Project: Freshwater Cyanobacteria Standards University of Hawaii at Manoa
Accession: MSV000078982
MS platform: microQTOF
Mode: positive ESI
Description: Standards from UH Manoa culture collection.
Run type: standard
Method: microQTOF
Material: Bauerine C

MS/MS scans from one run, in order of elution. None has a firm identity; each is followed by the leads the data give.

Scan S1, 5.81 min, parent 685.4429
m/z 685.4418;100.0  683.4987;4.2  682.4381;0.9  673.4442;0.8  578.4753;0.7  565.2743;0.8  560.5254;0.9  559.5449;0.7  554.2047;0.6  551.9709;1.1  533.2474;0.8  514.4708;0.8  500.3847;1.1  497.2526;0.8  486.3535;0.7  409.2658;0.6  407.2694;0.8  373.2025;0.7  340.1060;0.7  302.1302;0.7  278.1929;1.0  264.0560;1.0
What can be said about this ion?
Tentative composition C42H63NaO4P+. This ion alone may not settle the call.

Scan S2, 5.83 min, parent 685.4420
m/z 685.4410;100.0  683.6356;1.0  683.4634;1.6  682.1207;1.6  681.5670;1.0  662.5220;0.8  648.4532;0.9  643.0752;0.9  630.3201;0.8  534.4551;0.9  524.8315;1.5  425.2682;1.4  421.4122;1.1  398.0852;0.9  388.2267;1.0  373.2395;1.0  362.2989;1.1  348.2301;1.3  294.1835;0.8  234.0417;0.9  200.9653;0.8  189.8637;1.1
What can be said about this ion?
Tentative composition C42H63NaO4P+. This ion alone may not settle the call.

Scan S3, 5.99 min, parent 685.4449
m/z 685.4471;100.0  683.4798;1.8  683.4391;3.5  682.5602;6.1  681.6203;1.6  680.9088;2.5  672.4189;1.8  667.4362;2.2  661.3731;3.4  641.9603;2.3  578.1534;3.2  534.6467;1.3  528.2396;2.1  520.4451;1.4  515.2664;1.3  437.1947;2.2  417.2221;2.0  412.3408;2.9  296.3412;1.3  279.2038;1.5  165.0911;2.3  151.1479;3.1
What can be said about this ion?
Precursor loses H2O to 667.4362. Fragments with one fitting formula: 151.1479 C11H19+. Formula: undetermined. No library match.

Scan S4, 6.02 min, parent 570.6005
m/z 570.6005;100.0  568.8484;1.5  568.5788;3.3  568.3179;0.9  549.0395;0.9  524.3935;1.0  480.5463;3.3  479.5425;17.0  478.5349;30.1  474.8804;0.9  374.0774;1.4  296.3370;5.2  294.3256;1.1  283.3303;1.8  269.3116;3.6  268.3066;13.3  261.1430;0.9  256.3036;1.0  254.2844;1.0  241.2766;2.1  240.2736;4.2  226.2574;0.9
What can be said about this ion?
Ion C40H76N+, likely [M]+ of C40H76N; structure open. Class: Benzene and substituted derivatives.
Peaks:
478.5349: C33H68N+
570.6005: C40H76N+ (precursor)
Structure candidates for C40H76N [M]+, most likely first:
benzyl-dihexadecyl-methylazanium, CCCCCCCCCCCCCCCC[N+](C)(CCCCCCCCCCCCCCCC)Cc1ccccc1: 0.30
other: 0.70

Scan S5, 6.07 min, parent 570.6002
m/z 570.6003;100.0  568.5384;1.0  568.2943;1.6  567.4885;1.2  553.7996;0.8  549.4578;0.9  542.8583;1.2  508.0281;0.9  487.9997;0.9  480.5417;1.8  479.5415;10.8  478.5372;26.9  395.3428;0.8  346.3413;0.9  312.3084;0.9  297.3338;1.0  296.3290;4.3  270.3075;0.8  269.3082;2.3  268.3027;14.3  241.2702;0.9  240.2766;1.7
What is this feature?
Ion C40H76N+, likely [M]+ of C40H76N; structure open.
Peaks:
296.3290: C20H42N+
478.5372: C33H68N+
570.6003: C40H76N+ (precursor)
Structure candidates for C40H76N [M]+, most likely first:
benzyl-dihexadecyl-methylazanium, CCCCCCCCCCCCCCCC[N+](C)(CCCCCCCCCCCCCCCC)Cc1ccccc1: 0.30
other: 0.70

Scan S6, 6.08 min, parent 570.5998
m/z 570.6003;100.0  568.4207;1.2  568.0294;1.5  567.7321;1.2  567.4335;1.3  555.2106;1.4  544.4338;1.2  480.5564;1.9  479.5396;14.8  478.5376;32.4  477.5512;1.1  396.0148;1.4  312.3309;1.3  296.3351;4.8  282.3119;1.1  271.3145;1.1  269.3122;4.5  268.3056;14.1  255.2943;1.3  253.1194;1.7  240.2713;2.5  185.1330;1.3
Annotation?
Ion C40H76N+, likely [M]+ of C40H76N; structure open. Class: Benzene and substituted derivatives.
Peaks:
478.5376: C33H68N+
570.6003: C40H76N+ (precursor)
Structure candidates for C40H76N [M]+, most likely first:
benzyl-dihexadecyl-methylazanium, CCCCCCCCCCCCCCCC[N+](C)(CCCCCCCCCCCCCCCC)Cc1ccccc1: 0.30
other: 0.70

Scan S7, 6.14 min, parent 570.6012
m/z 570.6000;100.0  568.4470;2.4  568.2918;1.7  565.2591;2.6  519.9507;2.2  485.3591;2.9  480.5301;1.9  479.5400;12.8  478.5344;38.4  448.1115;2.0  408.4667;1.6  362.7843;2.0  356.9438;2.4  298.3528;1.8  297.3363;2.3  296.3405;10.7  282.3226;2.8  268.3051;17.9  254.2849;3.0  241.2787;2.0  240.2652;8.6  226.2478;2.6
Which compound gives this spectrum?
Tentative composition C40H76N+.
Peaks:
254.2849: C17H36N+
478.5344: C33H68N+
570.6000: C40H76N+ (precursor)
Structure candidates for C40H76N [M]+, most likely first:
benzyl-dihexadecyl-methylazanium, CCCCCCCCCCCCCCCC[N+](C)(CCCCCCCCCCCCCCCC)Cc1ccccc1: 0.20
other: 0.80

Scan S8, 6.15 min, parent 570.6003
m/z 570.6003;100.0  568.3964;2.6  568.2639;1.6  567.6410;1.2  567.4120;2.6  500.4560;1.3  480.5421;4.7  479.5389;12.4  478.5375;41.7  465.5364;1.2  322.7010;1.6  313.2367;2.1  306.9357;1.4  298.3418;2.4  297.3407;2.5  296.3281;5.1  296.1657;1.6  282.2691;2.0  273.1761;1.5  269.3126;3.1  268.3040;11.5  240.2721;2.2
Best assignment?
Tentative composition C40H76N+. Class: Benzene and substituted derivatives.
Peaks:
478.5375: C33H68N+
570.6003: C40H76N+ (precursor)
Structure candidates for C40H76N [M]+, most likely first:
benzyl-dihexadecyl-methylazanium, CCCCCCCCCCCCCCCC[N+](C)(CCCCCCCCCCCCCCCC)Cc1ccccc1: 0.20
other: 0.80

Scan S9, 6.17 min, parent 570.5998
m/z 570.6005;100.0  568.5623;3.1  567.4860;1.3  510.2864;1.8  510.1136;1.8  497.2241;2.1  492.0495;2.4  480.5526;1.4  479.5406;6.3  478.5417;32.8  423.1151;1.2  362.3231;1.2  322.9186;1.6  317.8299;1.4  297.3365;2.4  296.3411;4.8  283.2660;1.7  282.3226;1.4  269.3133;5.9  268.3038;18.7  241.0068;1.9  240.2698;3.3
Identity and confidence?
Tentative composition C40H76N+. This scan alone may not settle the call.

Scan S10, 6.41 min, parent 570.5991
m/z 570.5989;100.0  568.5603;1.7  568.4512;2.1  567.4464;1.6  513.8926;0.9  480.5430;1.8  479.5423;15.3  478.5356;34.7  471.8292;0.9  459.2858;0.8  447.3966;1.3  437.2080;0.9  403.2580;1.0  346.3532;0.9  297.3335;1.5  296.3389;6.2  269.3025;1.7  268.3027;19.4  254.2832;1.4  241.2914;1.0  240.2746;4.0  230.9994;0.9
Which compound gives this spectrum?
Ion C40H76N+, likely [M]+ of C40H76N; structure open. Class: Benzene and substituted derivatives. This scan alone may not settle the call.
Peaks:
254.2832: C17H36N+
478.5356: C33H68N+
570.5989: C40H76N+ (precursor)
Structure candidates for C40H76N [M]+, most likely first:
benzyl-dihexadecyl-methylazanium, CCCCCCCCCCCCCCCC[N+](C)(CCCCCCCCCCCCCCCC)Cc1ccccc1: 0.30
other: 0.70

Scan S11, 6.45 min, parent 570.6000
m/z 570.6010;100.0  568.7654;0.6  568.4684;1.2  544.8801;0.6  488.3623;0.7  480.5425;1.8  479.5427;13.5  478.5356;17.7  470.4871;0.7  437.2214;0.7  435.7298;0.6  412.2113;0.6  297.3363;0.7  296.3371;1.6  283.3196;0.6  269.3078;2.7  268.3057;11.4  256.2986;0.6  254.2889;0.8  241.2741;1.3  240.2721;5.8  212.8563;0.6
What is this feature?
Ion C40H76N+, likely [M]+ of C40H76N; structure open.
Peaks:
478.5356: C33H68N+
570.6010: C40H76N+ (precursor)
Structure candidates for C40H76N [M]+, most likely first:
benzyl-dihexadecyl-methylazanium, CCCCCCCCCCCCCCCC[N+](C)(CCCCCCCCCCCCCCCC)Cc1ccccc1: 0.30
other: 0.70

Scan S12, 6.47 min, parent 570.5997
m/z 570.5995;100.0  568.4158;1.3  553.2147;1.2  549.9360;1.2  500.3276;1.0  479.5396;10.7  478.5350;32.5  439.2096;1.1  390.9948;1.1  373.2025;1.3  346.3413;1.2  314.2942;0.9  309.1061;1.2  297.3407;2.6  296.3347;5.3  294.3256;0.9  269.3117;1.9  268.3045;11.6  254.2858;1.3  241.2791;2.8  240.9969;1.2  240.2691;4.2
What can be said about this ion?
Ion C40H76N+, likely [M]+ of C40H76N; structure open. Class: Benzene and substituted derivatives.
Peaks:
240.2691: C16H34N+
478.5350: C33H68N+
570.5995: C40H76N+ (precursor)
Structure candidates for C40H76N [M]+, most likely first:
benzyl-dihexadecyl-methylazanium, CCCCCCCCCCCCCCCC[N+](C)(CCCCCCCCCCCCCCCC)Cc1ccccc1: 0.30
other: 0.70

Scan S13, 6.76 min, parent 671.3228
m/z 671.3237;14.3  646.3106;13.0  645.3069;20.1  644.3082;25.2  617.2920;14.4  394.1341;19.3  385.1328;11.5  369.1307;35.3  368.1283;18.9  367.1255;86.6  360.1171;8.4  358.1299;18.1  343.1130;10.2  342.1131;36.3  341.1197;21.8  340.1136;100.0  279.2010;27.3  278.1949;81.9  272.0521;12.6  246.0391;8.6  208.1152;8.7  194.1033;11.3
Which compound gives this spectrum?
Precursor loses HCN to 644.3082, 3 H2O to 617.2920. Formula: undetermined. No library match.
